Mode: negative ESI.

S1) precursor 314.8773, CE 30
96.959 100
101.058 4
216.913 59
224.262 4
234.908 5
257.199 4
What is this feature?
Likely inorganic or metal-containing ion. Confidence 0.80. RT = 594 s

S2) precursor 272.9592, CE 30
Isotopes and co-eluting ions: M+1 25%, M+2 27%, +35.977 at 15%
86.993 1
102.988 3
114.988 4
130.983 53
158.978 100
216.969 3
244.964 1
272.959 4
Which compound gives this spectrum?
Likely inorganic or metal-containing ion. Confidence 0.80. RT = 599 s

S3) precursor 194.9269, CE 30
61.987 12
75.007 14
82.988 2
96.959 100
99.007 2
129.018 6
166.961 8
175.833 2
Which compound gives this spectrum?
Likely inorganic or metal-containing ion. This scan alone may not settle the call. Confidence 0.78. RT = 598 s

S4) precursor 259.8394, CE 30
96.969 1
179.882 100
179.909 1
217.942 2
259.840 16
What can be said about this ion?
Likely inorganic or metal-containing ion. Confidence 0.65. RT = 594 s

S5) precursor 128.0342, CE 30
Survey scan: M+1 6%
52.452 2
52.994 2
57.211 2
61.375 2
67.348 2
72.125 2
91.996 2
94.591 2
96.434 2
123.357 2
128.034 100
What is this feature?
Best ion formula, uncertain: C5H6NO3-. This scan alone may not settle the call. RT = 595 s

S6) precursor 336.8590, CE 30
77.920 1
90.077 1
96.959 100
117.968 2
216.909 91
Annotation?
Likely inorganic or metal-containing ion. Confidence 0.65. RT = 597 s

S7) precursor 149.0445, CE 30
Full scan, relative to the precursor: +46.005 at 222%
56.580 15
82.785 16
89.023 100 C3H5O3-
91.389 15
130.826 18
149.045 25 C5H9O5- (precursor)
What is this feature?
Best ion formula, uncertain: C5H9O5-. This scan alone may not settle the call. Confidence 0.87. RT = 598 s

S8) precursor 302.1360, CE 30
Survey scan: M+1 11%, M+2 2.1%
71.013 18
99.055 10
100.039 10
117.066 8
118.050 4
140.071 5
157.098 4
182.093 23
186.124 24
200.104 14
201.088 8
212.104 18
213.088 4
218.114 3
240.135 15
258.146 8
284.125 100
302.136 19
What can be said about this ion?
Best ion formula, uncertain: C12H20N3O6-. RT = 600 s

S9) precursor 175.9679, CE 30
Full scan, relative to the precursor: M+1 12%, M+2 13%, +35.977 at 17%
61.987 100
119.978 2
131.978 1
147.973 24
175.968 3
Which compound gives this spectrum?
Likely inorganic or metal-containing ion. Confidence 0.80. RT = 599 s

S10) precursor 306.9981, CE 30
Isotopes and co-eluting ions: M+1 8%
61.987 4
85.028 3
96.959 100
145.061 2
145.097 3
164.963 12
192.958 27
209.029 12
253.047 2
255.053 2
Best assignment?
Likely inorganic or metal-containing ion. Confidence 0.80. RT = 598 s

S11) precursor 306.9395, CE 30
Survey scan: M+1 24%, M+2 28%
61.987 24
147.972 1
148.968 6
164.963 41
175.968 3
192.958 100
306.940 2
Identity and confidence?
Likely inorganic or metal-containing ion. Confidence 0.80. RT = 600 s

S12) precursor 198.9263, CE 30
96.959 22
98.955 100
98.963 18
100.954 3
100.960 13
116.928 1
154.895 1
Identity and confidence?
Likely inorganic or metal-containing ion. Confidence 0.80. The spectrum may be mixed. RT = 594 s

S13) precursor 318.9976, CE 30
96.959 100 HO4S-
129.018 5 C5H5O4-
203.019 1
221.031 4
306.682 1
What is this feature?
Likely formula C7H12O12S ([M-H]-, ion C7H11O12S-). Likely class: Organooxygen compounds. Confidence 0.81. RT = 595 s.
Structure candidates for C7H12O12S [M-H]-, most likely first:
  O=C(O)C(O)C(O)C(O)C(OS(=O)(=O)O)C(O)C(=O)O (in silico) 9%
  O=C(O)C(O)C(O)C(OS(=O)(=O)O)C(O)C(O)C(=O)O (in silico) 6%
  none of these 85%

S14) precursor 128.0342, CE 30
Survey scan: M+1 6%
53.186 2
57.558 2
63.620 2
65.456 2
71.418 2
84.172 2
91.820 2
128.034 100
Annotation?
Best ion formula, uncertain: C5H6NO3-. This scan alone may not settle the call. RT = 598 s

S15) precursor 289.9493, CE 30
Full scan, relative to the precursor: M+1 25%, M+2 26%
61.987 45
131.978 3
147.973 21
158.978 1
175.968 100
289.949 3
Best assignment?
Likely inorganic or metal-containing ion. Confidence 0.80. RT = 600 s

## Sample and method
Organism or sample type: Arabidopsis thaliana
Instrument: Thermo Q Exactive HF hybrid Orbitrap
Method: HILIC amide, negative mode
Material: plant tissue
Title: Arabidopsis Nit1 knockout metabolomics
